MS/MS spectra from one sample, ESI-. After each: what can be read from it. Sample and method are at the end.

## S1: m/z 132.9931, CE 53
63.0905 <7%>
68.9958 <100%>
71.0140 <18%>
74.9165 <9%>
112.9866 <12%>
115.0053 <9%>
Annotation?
Fragments with one fitting formula: 71.0140 C3H3O2-. No formula scored well. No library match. The spectrum may be mixed. RT 2.8 min.

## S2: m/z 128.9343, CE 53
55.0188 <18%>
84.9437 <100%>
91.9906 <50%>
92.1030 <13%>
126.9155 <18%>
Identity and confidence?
Likely inorganic or metal-containing ion. A better scan would help confirm this. The spectrum may be mixed. RT 3.0 min.

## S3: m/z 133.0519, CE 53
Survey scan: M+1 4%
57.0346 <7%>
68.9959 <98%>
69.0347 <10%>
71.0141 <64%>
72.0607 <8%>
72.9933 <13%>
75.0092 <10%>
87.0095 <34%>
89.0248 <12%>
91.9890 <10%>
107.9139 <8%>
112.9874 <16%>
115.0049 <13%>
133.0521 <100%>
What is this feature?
Neutral losses: C2H6O to 87.0095. Fragments with one fitting formula: 89.0248 C3H5O3-, 75.0092 C2H3O3-, 72.9933 C2HO3-, 71.0141 C3H3O2-, 69.0347 C4H5O-, 57.0346 C3H5O-. No formula scored well. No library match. RT 2.7 min.

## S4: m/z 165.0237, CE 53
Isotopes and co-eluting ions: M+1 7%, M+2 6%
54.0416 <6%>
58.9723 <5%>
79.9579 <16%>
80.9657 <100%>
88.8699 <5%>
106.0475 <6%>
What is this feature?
Likely inorganic or metal-containing ion. RT 2.9 min.

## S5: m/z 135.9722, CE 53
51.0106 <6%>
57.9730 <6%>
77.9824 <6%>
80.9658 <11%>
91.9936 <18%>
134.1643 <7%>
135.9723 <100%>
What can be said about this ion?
Likely inorganic or metal-containing ion. A better scan would help confirm this. RT 2.7 min.

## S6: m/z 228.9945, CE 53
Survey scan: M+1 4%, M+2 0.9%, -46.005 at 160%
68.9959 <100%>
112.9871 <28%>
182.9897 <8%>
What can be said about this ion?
Tentative composition C4H3F6O4-. RT 2.8 min.
Peaks:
- 68.9959 CF3-
- 182.9897 C3HF6O2- (CH2O2 lost)

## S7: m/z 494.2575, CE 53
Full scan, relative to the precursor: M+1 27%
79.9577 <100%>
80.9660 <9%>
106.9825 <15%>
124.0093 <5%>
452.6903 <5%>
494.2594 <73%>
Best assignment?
Ion C26H40NO6S-, likely [M-H]- of C26H41NO6S; structure open. Class: Steroids and steroid derivatives. RT 2.9 min.
Peaks:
- 80.9660 HO3S-
- 494.2594 precursor
Possible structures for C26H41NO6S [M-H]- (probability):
- CC(=CCC(=O)NCCS(=O)(=O)O)C1CCC2C3C(O)CC4CC(=O)CCC4(C)C3CCC12C, p=0.06
- CC(CCC(=O)NCCS(=O)(=O)O)C1CCC2C3C=CC4CC(=O)CCC4(C)C3CC(O)C12C (in silico), p=0.04
- other, p=0.90

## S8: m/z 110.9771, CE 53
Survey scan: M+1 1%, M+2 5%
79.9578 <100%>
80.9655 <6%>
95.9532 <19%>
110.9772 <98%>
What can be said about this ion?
Likely inorganic or metal-containing ion. RT 2.9 min.

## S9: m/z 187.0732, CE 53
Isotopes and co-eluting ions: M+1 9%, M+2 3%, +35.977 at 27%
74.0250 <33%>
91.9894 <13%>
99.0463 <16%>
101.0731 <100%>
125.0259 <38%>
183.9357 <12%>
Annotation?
Neutral losses: C3H2O3 to 101.0731. Fragments with one fitting formula: 74.0250 C2H4NO2-. Often a marker: 74.0250 (glycinate); isomers are possible. No formula scored well. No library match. RT 2.7 min.

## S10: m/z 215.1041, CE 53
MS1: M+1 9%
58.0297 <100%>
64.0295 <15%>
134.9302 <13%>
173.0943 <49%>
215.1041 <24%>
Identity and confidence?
[M-H]- of C9H16N2O4; best candidate, uncertain: 2,5-Bis(acetylamino)pentanoic acid, CC(=O)NCCCC(NC(C)=O)C(=O)O. A better scan would help confirm this. RT 2.8 min.
Peaks:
- 58.0297 C2H4NO-
- 173.0943 C7H13N2O3- (C2H2O lost)
- 215.1041 precursor
Possible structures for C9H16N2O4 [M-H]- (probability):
- 2,5-Bis(acetylamino)pentanoic acid, CC(=O)NCCCC(NC(C)=O)C(=O)O, p=0.67
- other, p=0.33

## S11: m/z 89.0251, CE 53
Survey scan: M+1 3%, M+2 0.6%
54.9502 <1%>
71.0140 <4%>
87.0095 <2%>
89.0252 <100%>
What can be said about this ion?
Ion C3H5O3-, likely [M-H]- of C3H6O3; structure open. RT 2.7 min.
Peaks:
- 71.0140 C3H3O2- (H2O lost)
- 89.0252 precursor
Possible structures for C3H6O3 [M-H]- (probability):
- Dihydroxyacetone, O=C(CO)CO, p=0.07
- Lactic acid, CC(O)C(=O)O, p=0.07
- 1,1-dihydroxypropan-2-one, CC(=O)C(O)O, p=0.07
- prop-2-ene-1,1,2-triol, C=C(O)C(O)O, p=0.05
- 3,3-dihydroxypropanal, O=CCC(O)O, p=0.04
- other, p=0.70

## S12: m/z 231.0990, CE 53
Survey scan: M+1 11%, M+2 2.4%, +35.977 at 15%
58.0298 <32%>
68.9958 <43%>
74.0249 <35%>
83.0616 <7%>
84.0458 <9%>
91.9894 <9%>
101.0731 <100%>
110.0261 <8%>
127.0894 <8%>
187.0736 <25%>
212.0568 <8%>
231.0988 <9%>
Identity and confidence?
Ion C9H15N2O5-, likely [M-H]- of C9H16N2O5; structure open. Class: Carboxylic acids and derivatives. RT 2.9 min.
Peaks:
- 58.0298 C2H4NO-
- 74.0249 C2H4NO2-
- 83.0616 C4H7N2-
- 84.0458 C4H6NO-
- 101.0731 C4H9N2O-
- 187.0736 C7H11N2O4- (C2H4O lost)
- 231.0988 precursor
Possible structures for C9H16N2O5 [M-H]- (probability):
- 2-[[(2S)-2-acetamidopropanoyl]amino]-3-hydroxybutanoic acid, CC(=O)NC(C)C(=O)NC(C(=O)O)C(C)O (in silico), p=0.20
- other, p=0.80

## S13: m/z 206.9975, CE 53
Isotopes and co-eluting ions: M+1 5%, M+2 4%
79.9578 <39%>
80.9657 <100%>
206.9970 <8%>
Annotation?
Likely inorganic or metal-containing ion. RT 2.7 min.

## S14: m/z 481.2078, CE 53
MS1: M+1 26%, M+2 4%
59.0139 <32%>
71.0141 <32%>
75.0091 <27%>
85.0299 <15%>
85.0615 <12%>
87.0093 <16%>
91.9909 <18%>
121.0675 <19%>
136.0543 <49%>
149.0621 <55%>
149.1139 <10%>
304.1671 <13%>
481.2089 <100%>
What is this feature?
Ion C24H33O10-, likely [M-H]- of C24H34O10; structure open. RT 2.8 min.

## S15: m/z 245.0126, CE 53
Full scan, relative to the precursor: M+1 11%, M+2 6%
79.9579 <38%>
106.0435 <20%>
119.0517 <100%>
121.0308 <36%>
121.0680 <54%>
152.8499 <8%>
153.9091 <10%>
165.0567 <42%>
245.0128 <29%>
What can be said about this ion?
Composition C9H9O6S-; not identified further. A better scan would help confirm this. RT 2.9 min.

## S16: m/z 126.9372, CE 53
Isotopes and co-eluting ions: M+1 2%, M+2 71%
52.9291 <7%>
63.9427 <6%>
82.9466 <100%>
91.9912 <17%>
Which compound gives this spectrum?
Likely inorganic or metal-containing ion. RT 2.9 min.

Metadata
Organism or sample type: Mus musculus
Acquired on: Thermo Q Exactive Orbitrap
Study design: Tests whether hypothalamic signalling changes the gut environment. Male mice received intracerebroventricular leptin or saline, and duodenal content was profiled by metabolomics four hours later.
Treatment: vehicle (saline)
Material: duodenum intestinal content
Time: 4 h after injection
This injection: chromatography: HILIC; Merck SeQuant ZIC-HILIC (150 x 2.1 mm, 5 µm); treatment group: Vehicle
Project: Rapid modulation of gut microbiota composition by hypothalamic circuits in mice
